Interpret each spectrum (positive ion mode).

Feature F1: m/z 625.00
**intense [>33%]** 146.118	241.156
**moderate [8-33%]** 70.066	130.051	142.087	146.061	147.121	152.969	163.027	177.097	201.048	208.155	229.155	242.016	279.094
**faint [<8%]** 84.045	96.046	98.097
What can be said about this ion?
Likely inorganic or metal-containing ion. A better scan would help confirm this. (p = 0.78). It comes off at 1.0 min.

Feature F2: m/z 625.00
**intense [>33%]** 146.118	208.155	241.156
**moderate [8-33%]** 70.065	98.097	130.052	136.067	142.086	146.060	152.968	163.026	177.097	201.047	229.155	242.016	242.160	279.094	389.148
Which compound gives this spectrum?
Likely inorganic or metal-containing ion. A better scan would help confirm this. (p = 0.78). It comes off at 1.0 min.

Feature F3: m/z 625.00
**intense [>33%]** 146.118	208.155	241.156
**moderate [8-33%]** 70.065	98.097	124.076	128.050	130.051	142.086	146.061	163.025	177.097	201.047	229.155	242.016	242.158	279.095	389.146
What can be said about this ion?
Likely inorganic or metal-containing ion. A better scan would help confirm this. (p = 0.78). It comes off at 1.0 min.

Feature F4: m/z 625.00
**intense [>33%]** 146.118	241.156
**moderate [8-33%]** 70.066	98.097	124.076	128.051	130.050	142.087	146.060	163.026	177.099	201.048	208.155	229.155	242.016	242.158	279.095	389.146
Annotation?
Likely inorganic or metal-containing ion. A better scan would help confirm this. (p = 0.78). It comes off at 1.0 min.

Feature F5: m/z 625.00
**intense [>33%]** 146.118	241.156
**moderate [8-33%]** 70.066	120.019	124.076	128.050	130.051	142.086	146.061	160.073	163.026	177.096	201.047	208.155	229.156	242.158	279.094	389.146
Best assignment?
Likely inorganic or metal-containing ion. A better scan would help confirm this. (p = 0.78). It comes off at 1.0 min.

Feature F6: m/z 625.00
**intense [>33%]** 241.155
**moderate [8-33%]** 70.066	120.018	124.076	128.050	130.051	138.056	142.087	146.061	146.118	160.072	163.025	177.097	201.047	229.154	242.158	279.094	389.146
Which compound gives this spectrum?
Likely inorganic or metal-containing ion. A better scan would help confirm this. (p = 0.78). It comes off at 1.0 min.

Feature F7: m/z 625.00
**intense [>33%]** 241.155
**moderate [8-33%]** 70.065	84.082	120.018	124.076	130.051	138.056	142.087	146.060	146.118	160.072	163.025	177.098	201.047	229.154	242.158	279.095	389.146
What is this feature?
Likely inorganic or metal-containing ion. A better scan would help confirm this. (p = 0.78). It comes off at 1.0 min.

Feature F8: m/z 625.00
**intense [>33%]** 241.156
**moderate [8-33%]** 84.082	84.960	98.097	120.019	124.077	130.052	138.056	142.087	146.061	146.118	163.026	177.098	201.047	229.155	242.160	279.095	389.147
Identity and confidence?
Likely inorganic or metal-containing ion. A better scan would help confirm this. (p = 0.78). It comes off at 1.1 min.

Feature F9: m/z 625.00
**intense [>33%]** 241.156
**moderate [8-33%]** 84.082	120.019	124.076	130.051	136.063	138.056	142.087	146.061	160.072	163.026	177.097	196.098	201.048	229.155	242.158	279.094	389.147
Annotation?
Likely inorganic or metal-containing ion. A better scan would help confirm this. (p = 0.78). It comes off at 1.1 min.

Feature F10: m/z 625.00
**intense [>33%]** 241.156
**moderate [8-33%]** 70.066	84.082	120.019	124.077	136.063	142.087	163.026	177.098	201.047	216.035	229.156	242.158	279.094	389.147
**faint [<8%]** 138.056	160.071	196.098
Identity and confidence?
Likely inorganic or metal-containing ion. A better scan would help confirm this. (p = 0.78). It comes off at 1.1 min.

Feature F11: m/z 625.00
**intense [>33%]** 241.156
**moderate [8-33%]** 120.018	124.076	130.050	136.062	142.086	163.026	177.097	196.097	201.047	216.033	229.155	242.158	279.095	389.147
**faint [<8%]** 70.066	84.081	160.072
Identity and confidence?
Likely inorganic or metal-containing ion. A better scan would help confirm this. (p = 0.78). It comes off at 1.1 min.

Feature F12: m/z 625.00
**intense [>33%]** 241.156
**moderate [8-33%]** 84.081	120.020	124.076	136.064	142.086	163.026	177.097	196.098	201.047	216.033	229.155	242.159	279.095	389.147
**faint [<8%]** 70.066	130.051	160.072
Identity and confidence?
Likely inorganic or metal-containing ion. A better scan would help confirm this. (p = 0.78). It comes off at 1.1 min.

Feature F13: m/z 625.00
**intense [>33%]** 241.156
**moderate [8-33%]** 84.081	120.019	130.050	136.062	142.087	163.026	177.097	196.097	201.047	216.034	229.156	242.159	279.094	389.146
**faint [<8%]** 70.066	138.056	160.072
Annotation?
Likely inorganic or metal-containing ion. A better scan would help confirm this. (p = 0.78). It comes off at 1.1 min.

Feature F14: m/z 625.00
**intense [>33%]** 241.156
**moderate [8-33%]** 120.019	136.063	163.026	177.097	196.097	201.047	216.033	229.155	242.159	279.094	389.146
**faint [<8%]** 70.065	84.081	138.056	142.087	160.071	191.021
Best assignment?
Likely inorganic or metal-containing ion. A better scan would help confirm this. (p = 0.78). It comes off at 1.1 min.

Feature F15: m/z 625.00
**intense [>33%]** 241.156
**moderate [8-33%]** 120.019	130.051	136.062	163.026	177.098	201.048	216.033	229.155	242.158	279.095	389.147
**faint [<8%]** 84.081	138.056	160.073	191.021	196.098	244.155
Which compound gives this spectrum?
Likely inorganic or metal-containing ion. A better scan would help confirm this. (p = 0.78). It comes off at 1.1 min.

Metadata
Source given for the study: cover crops
Preparation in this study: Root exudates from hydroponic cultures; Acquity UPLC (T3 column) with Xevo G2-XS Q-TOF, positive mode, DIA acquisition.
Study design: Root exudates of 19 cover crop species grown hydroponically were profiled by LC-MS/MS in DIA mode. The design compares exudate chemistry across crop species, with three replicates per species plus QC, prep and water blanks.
Setting: hydroponic
Material: root exudate
Method: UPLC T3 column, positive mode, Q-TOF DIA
Study: CoverCrop RootExudates LCMS/MS DIA
Repository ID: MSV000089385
